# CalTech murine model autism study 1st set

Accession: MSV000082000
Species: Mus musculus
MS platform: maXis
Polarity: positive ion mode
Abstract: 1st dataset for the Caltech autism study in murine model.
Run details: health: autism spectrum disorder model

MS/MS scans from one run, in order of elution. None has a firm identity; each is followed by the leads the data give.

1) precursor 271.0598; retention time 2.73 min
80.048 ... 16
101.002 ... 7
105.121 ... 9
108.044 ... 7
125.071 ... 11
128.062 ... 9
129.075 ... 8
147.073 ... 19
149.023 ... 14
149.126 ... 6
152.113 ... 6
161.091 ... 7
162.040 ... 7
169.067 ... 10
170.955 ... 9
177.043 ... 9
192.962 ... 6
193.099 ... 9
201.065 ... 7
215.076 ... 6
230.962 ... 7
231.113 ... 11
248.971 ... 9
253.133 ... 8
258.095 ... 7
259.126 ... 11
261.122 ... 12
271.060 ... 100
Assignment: Ion formula probably C15H11O5+.

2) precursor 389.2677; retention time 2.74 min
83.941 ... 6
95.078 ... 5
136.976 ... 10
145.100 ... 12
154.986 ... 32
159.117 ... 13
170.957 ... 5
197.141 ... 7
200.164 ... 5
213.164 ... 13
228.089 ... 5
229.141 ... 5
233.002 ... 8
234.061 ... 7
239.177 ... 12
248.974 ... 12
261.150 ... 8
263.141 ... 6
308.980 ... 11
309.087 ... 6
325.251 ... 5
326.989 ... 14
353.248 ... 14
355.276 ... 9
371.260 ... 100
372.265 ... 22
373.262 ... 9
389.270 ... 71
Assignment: Likely formula C24H36O4 ([M+H]+, ion C24H37O4+). Confidence 0.72.
Ranked candidates for C24H36O4 [M+H]+: 3,12-Diketocholanic acid, CC(CCC(=O)O)C1CCC2C3CCC4CC(=O)CCC4(C)C3CC(=O)C12C (0.10); not listed (0.90)
Fragment ions: 145.100 C11H13+; 159.117 C12H15+; 213.164 C16H21+; 261.150 C16H21O3+; 353.248 C24H33O2+ (2 H2O lost); 371.260 C24H35O3+ (H2O lost); 389.270 C24H37O4+ (precursor)

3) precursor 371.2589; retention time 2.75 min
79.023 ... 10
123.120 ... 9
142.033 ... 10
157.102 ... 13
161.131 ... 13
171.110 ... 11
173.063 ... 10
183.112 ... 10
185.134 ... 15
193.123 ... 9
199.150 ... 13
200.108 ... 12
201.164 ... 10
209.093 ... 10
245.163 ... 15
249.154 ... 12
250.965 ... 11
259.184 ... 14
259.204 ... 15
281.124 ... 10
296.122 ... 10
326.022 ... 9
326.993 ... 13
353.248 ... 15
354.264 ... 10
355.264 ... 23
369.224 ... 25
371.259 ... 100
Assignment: Ion formula probably C24H35O3+. This ion alone may not settle the call.

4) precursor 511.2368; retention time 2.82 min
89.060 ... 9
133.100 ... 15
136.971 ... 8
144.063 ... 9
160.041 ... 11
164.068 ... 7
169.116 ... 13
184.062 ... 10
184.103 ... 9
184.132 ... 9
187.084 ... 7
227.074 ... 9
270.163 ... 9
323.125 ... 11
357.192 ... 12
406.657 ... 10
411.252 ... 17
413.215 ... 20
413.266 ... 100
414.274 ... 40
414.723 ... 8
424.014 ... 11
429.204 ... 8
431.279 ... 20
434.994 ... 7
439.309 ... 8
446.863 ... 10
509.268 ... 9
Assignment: Neutral losses: SO3 to 431.279. Fragments with one fitting formula: 89.060 C4H9O2+.

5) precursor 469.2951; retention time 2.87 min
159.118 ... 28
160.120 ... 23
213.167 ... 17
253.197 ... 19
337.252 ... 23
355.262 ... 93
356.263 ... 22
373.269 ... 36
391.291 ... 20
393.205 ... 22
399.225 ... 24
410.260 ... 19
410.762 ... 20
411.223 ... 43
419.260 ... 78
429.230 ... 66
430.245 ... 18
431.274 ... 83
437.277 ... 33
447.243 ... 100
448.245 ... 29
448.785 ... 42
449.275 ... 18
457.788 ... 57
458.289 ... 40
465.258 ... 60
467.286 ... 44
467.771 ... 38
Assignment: Neutral losses: C5H8O4 to 337.252.

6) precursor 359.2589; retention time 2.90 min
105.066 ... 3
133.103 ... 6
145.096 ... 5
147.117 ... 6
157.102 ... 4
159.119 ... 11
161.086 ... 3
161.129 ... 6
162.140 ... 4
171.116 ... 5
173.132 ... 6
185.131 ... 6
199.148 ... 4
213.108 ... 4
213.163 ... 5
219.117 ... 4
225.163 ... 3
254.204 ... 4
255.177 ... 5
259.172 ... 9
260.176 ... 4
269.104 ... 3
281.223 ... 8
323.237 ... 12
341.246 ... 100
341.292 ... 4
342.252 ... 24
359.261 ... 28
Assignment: Ion formula probably C23H35O3+. A better scan would help confirm this. Confidence 0.89.
Fragment ions: 147.117 C11H15+; 157.102 C12H13+; 173.132 C13H17+; 213.163 C16H21+; 323.237 C23H31O+ (2 H2O lost); 341.246 C23H33O2+ (H2O lost); 359.261 C23H35O3+ (precursor)

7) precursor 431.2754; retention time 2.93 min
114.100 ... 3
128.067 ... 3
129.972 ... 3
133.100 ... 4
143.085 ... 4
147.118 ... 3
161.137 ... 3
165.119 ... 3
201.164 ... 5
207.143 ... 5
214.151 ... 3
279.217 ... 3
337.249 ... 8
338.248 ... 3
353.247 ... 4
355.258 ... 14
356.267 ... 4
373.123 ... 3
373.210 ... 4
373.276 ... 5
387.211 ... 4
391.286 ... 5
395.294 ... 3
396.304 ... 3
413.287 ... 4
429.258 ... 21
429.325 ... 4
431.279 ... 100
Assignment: Ranked ion formulas (unconfirmed): C21H39N2O7+ (score 0.12, explains 52%). Fragments with one fitting formula: 143.085 C11H11+.

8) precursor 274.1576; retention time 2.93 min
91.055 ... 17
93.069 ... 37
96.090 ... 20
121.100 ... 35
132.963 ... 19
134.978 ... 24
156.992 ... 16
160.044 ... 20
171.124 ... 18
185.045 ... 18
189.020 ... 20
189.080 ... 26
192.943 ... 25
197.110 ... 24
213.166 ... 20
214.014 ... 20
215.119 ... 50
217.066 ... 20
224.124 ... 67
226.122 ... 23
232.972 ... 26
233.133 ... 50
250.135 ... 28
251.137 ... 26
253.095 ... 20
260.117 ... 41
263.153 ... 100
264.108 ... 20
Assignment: Fragments with one fitting formula: 91.055 C7H7+. Possible markers: 91.055 (benzyl or tropylium).

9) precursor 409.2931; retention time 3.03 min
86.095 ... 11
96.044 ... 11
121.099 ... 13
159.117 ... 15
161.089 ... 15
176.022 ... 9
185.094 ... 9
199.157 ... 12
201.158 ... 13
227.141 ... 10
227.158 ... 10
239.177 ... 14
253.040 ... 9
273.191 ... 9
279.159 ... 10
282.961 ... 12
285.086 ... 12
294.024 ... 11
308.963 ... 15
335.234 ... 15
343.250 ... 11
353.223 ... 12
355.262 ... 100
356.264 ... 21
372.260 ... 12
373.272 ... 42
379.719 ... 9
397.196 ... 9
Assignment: Neutral losses: 2 H2O to 373.272, 3 H2O to 355.262. Fragments with one fitting formula: 159.117 C12H15+.

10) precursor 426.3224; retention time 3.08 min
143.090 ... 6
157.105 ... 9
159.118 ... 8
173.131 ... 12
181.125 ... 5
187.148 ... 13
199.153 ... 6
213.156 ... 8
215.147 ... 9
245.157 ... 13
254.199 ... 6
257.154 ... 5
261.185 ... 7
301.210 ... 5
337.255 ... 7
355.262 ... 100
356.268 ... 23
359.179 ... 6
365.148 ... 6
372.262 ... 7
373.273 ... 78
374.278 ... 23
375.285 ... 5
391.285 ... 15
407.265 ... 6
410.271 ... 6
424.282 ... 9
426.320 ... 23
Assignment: [M+NH4]+ of C24H40O5; probably cholic acid, CC(CCC(=O)O)C1CCC2C3C(O)CC4CC(O)CCC4(C)C3CC(O)C12C or a near isomer. Class: Steroids and steroid derivatives. Confidence 0.88.
Ranked candidates for C24H40O5 [M+NH4]+: cholic acid, CC(CCC(=O)O)C1CCC2C3C(O)CC4CC(O)CCC4(C)C3CC(O)C12C (0.26); 1,3,12-Trihydroxycholan-24-oic acid, CC(CCC(=O)O)C1CCC2C3CCC4CC(O)CC(O)C4(C)C3CC(O)C12C (0.10); 1beta,3alpha,7alpha-Trihydroxy-5beta-cholan-24-oic Acid, CC(CCC(=O)O)C1CCC2C3C(O)CC4CC(O)CC(O)C4(C)C3CCC12C (0.06); avicholic acid, CC(CCC(=O)O)C1C(O)CC2C3C(O)CC4CC(O)CCC4(C)C3CCC21C (0.04); not listed (0.54)
Fragment ions: 187.148 C14H19+; 355.262 C24H35O2+ (H9NO3 lost); 373.273 C24H37O3+ (2 H2O + NH3 lost); 391.285 C24H39O4+ (H2O + NH3 lost); 426.320 C24H44NO5+ (precursor)

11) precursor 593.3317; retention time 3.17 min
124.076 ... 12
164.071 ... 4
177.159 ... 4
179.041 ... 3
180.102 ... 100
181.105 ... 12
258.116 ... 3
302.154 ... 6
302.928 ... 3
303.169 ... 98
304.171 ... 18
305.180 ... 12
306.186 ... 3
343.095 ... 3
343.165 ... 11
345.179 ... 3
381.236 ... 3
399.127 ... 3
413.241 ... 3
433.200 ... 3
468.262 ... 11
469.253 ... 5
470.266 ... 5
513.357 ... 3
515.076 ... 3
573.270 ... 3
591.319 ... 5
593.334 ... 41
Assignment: [M+H]+ of C33H44N4O6; best candidate, uncertain: Urobilinogen, CCC1=C(C)C(Cc2[nH]c(Cc3[nH]c(CC4NC(=O)C(C)=C4CC)c(C)c3CCC(=O)O)c(CCC(=O)O)c2C)NC1=O. Class: Tetrapyrroles and derivatives. Confidence 0.61.
Ranked candidates for C33H44N4O6 [M+H]+: Urobilinogen, CCC1=C(C)C(Cc2[nH]c(Cc3[nH]c(CC4NC(=O)C(C)=C4CC)c(C)c3CCC(=O)O)c(CCC(=O)O)c2C)NC1=O (0.61); CCC1=C(C)C(Cc2[nH]c(Cc3[nH]c(CC4NC(=O)C(CC)=C4C)c(C)c3CCC(=O)O)c(CCC(=O)O)c2C)NC1=O (0.06); not listed (0.33)
Fragment ions: 124.076 C7H10NO+; 180.102 C10H14NO2+; 302.154 C21H20NO+; 303.169 C17H23N2O3+; 343.165 C19H23N2O4+; 468.262 C27H36N2O5+•; 470.266 C26H36N3O5+; 593.334 C33H45N4O6+ (precursor)

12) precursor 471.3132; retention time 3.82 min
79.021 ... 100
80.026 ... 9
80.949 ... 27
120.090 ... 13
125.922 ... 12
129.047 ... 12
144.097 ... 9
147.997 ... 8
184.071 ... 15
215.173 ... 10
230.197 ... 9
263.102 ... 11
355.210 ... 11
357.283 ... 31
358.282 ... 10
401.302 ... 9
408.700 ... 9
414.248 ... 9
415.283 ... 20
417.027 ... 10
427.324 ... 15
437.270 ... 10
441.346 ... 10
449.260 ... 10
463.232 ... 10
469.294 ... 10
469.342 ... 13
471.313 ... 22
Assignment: Ranked ion formulas (unconfirmed): C26H47O5S+ (score 0.19, explains 33%). Neutral losses: CO2 to 427.324.

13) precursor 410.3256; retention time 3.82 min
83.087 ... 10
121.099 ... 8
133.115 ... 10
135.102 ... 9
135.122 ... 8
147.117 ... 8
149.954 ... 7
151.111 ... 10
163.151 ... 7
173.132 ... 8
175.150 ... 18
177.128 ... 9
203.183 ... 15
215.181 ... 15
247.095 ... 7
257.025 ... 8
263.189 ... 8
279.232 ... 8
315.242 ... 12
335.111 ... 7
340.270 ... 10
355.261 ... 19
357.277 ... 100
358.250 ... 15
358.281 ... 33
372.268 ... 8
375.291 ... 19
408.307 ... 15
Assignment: The ion is C24H44NO4+.

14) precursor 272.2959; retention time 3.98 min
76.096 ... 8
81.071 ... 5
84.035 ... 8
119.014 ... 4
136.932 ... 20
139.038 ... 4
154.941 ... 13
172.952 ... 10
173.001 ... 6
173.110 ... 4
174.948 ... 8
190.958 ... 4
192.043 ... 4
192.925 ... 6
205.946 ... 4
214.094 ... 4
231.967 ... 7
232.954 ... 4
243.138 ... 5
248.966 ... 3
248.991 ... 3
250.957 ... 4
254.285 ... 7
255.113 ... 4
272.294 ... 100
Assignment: Neutral losses: H2O to 254.285.

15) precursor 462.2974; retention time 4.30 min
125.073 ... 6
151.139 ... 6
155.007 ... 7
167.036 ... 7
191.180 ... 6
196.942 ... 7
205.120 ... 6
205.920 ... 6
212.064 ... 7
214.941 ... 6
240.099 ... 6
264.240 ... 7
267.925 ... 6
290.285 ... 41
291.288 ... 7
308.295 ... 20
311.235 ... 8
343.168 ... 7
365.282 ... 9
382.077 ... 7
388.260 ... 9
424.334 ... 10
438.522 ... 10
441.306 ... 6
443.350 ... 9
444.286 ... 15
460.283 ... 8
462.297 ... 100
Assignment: Ion formula probably C23H45NO6P+. The call may need more than this one scan.

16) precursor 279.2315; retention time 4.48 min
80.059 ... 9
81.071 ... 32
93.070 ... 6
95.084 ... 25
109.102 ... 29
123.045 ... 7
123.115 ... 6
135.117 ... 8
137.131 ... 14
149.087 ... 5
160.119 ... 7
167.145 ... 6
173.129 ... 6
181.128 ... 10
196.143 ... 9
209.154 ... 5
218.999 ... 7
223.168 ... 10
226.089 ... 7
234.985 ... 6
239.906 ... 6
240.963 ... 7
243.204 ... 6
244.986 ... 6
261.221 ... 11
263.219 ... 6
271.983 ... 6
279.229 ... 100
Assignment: Neutral losses: H2O to 261.221. Fragments with one fitting formula: 135.117 C10H15+, 123.045 C7H7O2+, 109.102 C8H13+, 93.070 C7H9+.

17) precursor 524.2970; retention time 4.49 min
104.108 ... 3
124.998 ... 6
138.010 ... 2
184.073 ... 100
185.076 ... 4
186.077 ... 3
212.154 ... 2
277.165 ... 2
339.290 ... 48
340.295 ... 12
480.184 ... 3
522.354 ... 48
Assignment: Likely formula C24H46NO9P ([M+H]+, ion C24H47NO9P+). Class: Glycerophospholipids. Confidence 0.89.
Fragment ions: 184.073 C5H15NO4P+; 339.290 C21H39O3+

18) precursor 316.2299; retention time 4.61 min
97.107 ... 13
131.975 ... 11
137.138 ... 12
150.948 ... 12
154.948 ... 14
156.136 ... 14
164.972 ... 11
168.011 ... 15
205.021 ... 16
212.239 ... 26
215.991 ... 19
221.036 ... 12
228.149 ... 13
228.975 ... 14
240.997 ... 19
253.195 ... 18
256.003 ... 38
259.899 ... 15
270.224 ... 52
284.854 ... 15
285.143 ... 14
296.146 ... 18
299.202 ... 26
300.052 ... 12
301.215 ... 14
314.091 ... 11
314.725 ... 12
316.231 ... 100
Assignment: Ion formula probably C17H34NO2S+. Some main peaks are unassigned, so the spectrum may be mixed.

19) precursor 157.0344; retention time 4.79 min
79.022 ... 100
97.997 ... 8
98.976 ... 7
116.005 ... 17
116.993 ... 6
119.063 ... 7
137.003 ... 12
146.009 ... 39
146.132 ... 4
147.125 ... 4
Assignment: Ion formula probably C4H13O2S2+. Confidence 0.89.
Fragment ions: 79.022 C2H7OS+ (C2H6OS lost)
